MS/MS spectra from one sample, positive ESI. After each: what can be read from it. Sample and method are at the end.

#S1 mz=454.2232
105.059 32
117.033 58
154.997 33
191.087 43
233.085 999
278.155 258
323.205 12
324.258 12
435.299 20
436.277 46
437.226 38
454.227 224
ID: Ion formula C26H32NO6+; adduct and structure open. This scan alone may not settle the call. Observed at 2.9 min.

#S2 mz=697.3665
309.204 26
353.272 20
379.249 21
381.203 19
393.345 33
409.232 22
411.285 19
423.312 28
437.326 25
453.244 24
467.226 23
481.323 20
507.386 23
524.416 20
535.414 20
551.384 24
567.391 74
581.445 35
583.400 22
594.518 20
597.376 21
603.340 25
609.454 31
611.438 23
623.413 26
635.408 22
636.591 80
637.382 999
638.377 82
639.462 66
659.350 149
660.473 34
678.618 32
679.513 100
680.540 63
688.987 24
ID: Tentative formulas, best first: C36H54N2NaO10+, score 0.12. Observed at 8.0 min.

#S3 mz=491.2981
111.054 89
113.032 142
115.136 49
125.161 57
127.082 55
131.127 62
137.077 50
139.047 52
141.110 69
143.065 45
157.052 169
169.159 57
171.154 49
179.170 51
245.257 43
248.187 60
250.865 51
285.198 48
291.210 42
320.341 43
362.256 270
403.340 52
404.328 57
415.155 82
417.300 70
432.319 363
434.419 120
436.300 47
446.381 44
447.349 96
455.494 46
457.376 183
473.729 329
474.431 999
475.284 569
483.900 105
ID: Mass differences fit C5H7NO3 to 362.256. Low-mass fragments fit 169.159 C11H21O+. Observed at 12.8 min.

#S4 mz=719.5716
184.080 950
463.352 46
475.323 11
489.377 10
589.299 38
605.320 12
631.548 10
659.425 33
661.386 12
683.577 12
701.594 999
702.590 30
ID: Ion formula probably C39H80N2O7P+. This scan alone may not settle the call. Observed at 15.0 min.

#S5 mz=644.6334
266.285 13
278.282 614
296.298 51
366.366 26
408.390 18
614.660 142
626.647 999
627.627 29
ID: Ion formula probably C43H82NO2+. Much of the strong signal is not assigned to this ion. Observed at 24.8 min.

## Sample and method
Organism or sample type: Homo sapiens
MS platform: LTQ Velos ETD
Clinical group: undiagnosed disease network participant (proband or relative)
Material: blood plasma
Method: LC-MS/MS lipidomics positive mode
Title: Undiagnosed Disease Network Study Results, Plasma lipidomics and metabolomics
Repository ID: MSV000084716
